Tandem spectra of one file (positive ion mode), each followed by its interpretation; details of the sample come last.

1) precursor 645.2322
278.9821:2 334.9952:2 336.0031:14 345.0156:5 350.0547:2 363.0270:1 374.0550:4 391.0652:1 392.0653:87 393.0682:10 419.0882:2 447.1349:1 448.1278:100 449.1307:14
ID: Tentative composition C33H39O13+. What was isolated is the M+2 isotope of that ion. Retention 5.9 min.

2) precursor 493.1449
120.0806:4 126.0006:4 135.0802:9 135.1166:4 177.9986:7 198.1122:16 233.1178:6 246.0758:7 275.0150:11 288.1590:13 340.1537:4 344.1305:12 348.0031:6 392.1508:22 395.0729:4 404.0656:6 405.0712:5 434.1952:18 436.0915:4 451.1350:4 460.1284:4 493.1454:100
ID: Mass differences fit C2H2O to 451.1350. By mass alone: 135.1166 C10H15+, 135.0802 C9H11O+, 120.0806 C8H10N+. Commonly read as 120.0806 (phenylalanine immonium), though other structures fit. Retention 5.8 min.

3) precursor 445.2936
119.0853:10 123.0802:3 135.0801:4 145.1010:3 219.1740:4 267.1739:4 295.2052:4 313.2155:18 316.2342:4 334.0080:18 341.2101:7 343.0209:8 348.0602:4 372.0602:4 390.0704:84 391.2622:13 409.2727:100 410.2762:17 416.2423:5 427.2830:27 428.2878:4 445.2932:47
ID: Ion C27H41O5+, likely [M+H]+ of C27H40O5; structure open. Retention 5.8 min.
Peaks: 445.2932 = C27H41O5+ precursor | 427.2830 = C27H39O4+ (H2O lost) | 409.2727 = C27H37O3+ (2 H2O lost) | 391.2622 = C27H35O2+ (3 H2O lost) | 341.2101 = C22H29O3+ (C5H12O2 lost) | 313.2155 = C21H29O2+ (C6H12O3 lost) | 295.2052 = C21H27O+ (C6H14O4 lost) | 219.1740 = C15H23O+ | 119.0853 = C9H11+

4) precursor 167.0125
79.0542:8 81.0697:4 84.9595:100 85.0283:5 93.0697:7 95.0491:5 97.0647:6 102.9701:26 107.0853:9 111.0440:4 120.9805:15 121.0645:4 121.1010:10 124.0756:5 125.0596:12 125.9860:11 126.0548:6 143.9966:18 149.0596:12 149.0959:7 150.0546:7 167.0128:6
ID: Reads as inorganic or metal-containing ion. Retention 6.0 min.

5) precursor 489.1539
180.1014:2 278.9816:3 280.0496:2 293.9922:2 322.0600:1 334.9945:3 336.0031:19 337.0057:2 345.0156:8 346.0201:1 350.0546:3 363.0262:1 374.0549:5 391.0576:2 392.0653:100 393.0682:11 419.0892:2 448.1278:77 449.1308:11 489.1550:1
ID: No confident match or formula. Retention 6.0 min.

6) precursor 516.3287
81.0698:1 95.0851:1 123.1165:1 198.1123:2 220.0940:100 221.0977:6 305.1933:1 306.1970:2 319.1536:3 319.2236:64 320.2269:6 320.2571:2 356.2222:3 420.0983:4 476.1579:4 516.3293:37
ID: Ion C28H47NNaO6+, likely [M+Na]+ of C28H47NO6; structure open. Retention 5.9 min.
Peaks: 516.3293 = C28H47NNaO6+ precursor | 319.2236 = C18H32NaO3+ (C10H15NO3 lost) | 220.0940 = C10H15NNaO3+

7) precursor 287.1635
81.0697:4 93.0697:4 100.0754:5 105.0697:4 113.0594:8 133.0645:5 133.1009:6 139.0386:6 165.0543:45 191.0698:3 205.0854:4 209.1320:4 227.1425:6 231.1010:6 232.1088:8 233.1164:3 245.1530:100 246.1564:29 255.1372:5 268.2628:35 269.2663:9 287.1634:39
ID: Ion C18H23O3+, likely [M+H]+ of C18H22O3; structure open. Retention 5.7 min.
Peaks: 287.1634 = C18H23O3+ precursor | 255.1372 = C17H19O2+ (CH4O lost) | 245.1530 = C16H21O2+ (C2H2O lost) | 231.1010 = C14H15O3+ (C4H8 lost) | 227.1425 = C16H19O+ (C2H4O2 lost) | 209.1320 = C16H17+ (C2H6O3 lost) | 205.0854 = C12H13O3+ (C6H10 lost) | 165.0543 = C9H9O3+ (C9H14 lost) | 139.0386 = C7H7O3+ (C11H16 lost) | 133.1009 = C10H13+ (C8H10O3 lost) | 133.0645 = C9H9O+ (C9H14O2 lost) | 113.0594 = C6H9O2+ (C12H14O lost) | 81.0697 = C6H9+

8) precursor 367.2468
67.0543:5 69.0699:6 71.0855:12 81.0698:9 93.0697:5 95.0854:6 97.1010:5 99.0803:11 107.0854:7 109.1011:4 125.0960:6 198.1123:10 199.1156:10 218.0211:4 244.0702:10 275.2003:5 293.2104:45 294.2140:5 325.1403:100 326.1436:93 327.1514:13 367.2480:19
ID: The ion is C21H35O5+. This scan alone may not settle the call. Much of the strong signal is not assigned to this ion. Retention 5.9 min.

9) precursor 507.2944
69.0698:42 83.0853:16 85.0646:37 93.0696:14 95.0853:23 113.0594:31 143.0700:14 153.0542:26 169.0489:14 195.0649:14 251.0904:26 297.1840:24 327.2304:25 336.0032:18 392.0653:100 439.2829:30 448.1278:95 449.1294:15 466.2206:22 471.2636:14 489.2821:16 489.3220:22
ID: Tentative composition C28H43O8+. This scan alone may not settle the call. Retention 5.9 min.
Peaks: 489.2821 = C28H41O7+ (H2O lost) | 327.2304 = C22H31O2+ (C6H12O6 lost) | 297.1840 = C20H25O2+ | 251.0904 = C13H15O5+ | 195.0649 = C10H11O4+ | 169.0489 = C8H9O4+ | 153.0542 = C8H9O3+ | 143.0700 = C7H11O3+ | 113.0594 = C6H9O2+ | 95.0853 = C7H11+ | 93.0696 = C7H9+ | 85.0646 = C5H9O+ | 83.0853 = C6H11+ | 69.0698 = C5H9+

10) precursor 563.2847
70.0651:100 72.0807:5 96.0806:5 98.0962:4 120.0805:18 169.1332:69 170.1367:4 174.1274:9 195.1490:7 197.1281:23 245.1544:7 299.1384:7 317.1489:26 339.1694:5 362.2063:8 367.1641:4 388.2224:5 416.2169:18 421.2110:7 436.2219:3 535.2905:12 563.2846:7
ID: Tentative formulas, best first: C31H39N4O6+ (93% of fragment height). Mass differences fit CO to 535.2905. By mass alone: 174.1274 C12H16N+, 169.1332 C9H17N2O+, 120.0805 C8H10N+, 70.0651 C4H8N+. Commonly read as 120.0805 (phenylalanine immonium), 70.0651 (proline immonium), though other structures fit. Retention 5.8 min.

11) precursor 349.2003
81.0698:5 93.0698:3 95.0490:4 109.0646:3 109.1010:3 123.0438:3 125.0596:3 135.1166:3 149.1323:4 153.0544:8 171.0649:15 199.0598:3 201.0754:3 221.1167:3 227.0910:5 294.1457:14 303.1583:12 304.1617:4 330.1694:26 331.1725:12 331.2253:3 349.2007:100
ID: Ion C20H29O5+, likely [M+H]+ of C20H28O5; structure open. Retention 5.8 min.
Peaks: 349.2007 = C20H29O5+ precursor | 303.1583 = C18H23O4+ (C2H6O lost) | 294.1457 = C16H22O5+• | 227.0910 = C11H15O5+ (C9H14 lost) | 221.1167 = C13H17O3+ (C7H12O2 lost) | 201.0754 = C9H13O5+ (C11H16 lost) | 199.0598 = C9H11O5+ (C11H18 lost) | 171.0649 = C8H11O4+ (C12H18O lost) | 153.0544 = C8H9O3+ (C12H20O2 lost) | 149.1323 = C11H17+ | 135.1166 = C10H15+ | 125.0596 = C7H9O2+ | 123.0438 = C7H7O2+ | 109.1010 = C8H13+ | 109.0646 = C7H9O+ | 95.0490 = C6H7O+ | 93.0698 = C7H9+ | 81.0698 = C6H9+

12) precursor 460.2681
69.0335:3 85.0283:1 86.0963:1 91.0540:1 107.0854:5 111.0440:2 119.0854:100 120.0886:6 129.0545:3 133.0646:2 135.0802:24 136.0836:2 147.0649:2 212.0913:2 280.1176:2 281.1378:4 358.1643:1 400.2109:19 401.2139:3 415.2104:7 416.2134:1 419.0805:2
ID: Tentative composition C26H38NO6+. This scan alone may not settle the call. Retention 5.8 min.
Peaks: 415.2104 = C24H31O6+ (C2H7N lost) | 400.2109 = C23H30NO5+ (C3H8O lost) | 135.0802 = C9H11O+ | 119.0854 = C9H11+ | 107.0854 = C8H11+

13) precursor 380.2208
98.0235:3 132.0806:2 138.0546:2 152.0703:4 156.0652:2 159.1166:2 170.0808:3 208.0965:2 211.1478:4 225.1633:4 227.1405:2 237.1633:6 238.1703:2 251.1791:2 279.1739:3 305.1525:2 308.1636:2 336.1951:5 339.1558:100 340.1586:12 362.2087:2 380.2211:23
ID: The ion is C24H30NO3+. This scan alone may not settle the call. Much of the strong signal is not assigned to this ion. Retention 5.9 min.

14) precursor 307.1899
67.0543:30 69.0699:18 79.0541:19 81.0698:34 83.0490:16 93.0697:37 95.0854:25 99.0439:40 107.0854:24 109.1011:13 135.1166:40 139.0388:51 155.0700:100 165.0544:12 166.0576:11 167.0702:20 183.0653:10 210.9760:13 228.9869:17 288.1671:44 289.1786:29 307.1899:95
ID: Ion C18H27O4+, likely [M+H]+ of C18H26O4; structure open. Retention 5.8 min.
Peaks: 307.1899 = C18H27O4+ precursor | 289.1786 = C18H25O3+ (H2O lost) | 183.0653 = C9H11O4+ (C9H16 lost) | 167.0702 = C9H11O3+ (C9H16O lost) | 165.0544 = C9H9O3+ (C9H18O lost) | 155.0700 = C8H11O3+ (C10H16O lost) | 139.0388 = C7H7O3+ (C11H20O lost) | 135.1166 = C10H15+ (C8H12O4 lost) | 109.1011 = C8H13+ (C10H14O4 lost) | 107.0854 = C8H11+ | 99.0439 = C5H7O2+ | 95.0854 = C7H11+ | 93.0697 = C7H9+ | 83.0490 = C5H7O+ | 81.0698 = C6H9+ | 79.0541 = C6H7+ | 69.0699 = C5H9+ | 67.0543 = C5H7+
Candidates for C18H26O4 [M+H]+, with the chance of each: CC=CC=CCCCCC(O)Cc1cc(OC)c(C)c(=O)o1 (0.14) | not listed (0.86)

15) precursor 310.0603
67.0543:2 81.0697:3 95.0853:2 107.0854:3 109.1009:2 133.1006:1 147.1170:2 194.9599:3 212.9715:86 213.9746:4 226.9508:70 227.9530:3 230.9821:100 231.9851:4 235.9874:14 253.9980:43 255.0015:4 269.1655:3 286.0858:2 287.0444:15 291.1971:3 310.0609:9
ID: Reads as inorganic or metal-containing ion. Retention 5.8 min.

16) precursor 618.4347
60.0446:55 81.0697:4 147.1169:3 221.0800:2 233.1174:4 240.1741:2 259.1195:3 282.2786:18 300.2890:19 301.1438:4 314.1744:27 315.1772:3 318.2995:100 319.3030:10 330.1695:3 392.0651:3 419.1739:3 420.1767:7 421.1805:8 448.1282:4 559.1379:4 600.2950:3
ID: Tentative composition C36H60NO7+. Retention 5.9 min.
Peaks: 318.2995 = C18H40NO3+ | 314.1744 = C19H24NO3+ | 301.1438 = C18H21O4+ | 300.2890 = C18H38NO2+ | 282.2786 = C18H36NO+ | 60.0446 = C2H6NO+

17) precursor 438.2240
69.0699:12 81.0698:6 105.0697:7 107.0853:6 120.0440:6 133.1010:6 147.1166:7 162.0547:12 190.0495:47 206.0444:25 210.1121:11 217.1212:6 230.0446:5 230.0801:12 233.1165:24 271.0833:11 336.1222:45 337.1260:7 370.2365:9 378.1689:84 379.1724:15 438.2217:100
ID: Ion C24H33NNaO5+, likely [M+Na]+ of C24H33NO5; structure open. Another ion of the same compound would help confirm this. Retention 5.9 min.
Peaks: 438.2217 = C24H33NNaO5+ precursor | 370.2365 = C23H32NO3+ (CHNaO2 lost) | 271.0833 = C15H13NO4+• | 233.1165 = C14H17O3+ | 230.0801 = C13H12NO3+ | 230.0446 = C12H8NO4+ | 217.1212 = C14H17O2+ | 210.1121 = C11H16NO3+ | 206.0444 = C10H8NO4+ | 190.0495 = C10H8NO3+ | 162.0547 = C9H8NO2+ | 147.1166 = C11H15+ | 133.1010 = C10H13+ | 120.0440 = C7H6NO+ | 107.0853 = C8H11+ | 105.0697 = C8H9+ | 81.0698 = C6H9+ | 69.0699 = C5H9+

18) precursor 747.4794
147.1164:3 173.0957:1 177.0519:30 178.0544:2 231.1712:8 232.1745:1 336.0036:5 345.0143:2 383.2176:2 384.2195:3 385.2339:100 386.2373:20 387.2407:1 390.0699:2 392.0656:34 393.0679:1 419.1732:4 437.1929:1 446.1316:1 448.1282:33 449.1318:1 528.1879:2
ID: Tentative composition C44H68NaO8+. Retention 5.9 min.
Peaks: 385.2339 = C22H34NaO4+ | 231.1712 = C14H24NaO+ | 177.0519 = C8H10NaO3+

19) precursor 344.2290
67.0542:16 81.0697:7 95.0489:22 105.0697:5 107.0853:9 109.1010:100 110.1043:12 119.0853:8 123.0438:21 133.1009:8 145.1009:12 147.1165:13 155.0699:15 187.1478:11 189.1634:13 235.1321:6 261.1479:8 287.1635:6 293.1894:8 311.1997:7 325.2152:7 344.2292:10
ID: Tentative composition C22H31O3+. What was isolated is the M+1 isotope of that ion. Retention 5.7 min.

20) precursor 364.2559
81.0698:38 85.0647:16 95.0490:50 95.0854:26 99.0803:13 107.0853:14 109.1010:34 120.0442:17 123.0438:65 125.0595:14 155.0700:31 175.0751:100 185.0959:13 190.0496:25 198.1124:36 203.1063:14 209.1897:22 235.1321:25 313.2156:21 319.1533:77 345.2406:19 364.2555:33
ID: By mass alone: 155.0700 C8H11O3+, 125.0595 C7H9O2+, 123.0438 C7H7O2+, 109.1010 C8H13+, 107.0853 C8H11+, 99.0803 C6H11O+, 95.0854 C7H11+, 95.0490 C6H7O+, 85.0647 C5H9O+, 81.0698 C6H9+. Retention 5.8 min.

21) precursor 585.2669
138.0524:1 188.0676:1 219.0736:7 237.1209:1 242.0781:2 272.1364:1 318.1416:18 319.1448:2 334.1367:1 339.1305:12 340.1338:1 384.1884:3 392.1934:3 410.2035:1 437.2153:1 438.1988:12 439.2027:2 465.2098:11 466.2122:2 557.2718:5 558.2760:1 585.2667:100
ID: Ion C31H38N4NaO6+, likely [M+Na]+ of C31H38N4O6; structure open. This scan alone may not settle the call. Retention 5.8 min.
Peaks: 585.2667 = C31H38N4NaO6+ precursor | 557.2718 = C30H38N4NaO5+ (CO lost) | 465.2098 = C23H30N4NaO5+ (C8H8O lost) | 438.1988 = C22H29N3NaO5+ (C9H9NO lost) | 410.2035 = C21H29N3NaO4+ (C10H9NO2 lost) | 392.1934 = C21H27N3NaO3+ (C10H11NO3 lost) | 384.1884 = C19H27N3NaO4+ | 318.1416 = C14H21N3NaO4+ | 272.1364 = C13H19N3NaO2+ | 242.0781 = C12H13NNaO3+ | 237.1209 = C10H18N2NaO3+ | 219.0736 = C9H12N2NaO3+ | 188.0676 = C9H11NNaO2+ | 138.0524 = C5H9NNaO2+

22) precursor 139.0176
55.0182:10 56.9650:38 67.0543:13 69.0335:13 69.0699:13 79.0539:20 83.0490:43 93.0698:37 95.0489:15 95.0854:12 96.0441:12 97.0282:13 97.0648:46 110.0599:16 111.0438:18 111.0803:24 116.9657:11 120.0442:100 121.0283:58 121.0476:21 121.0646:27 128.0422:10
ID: No annotation. Retention 5.9 min.

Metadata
Source: Alternaria
Acquired on: Q Exactive
Study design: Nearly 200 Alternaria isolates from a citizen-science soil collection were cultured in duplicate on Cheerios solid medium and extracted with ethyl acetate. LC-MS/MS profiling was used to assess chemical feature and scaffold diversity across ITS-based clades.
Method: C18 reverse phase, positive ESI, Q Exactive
Material: fungal culture extract
Time: 3 weeks
Extract: ethyl acetate
Title: Chemical and Genetic Fungal Diversity
Keywords: LCMS, ALTERNARIA
MassIVE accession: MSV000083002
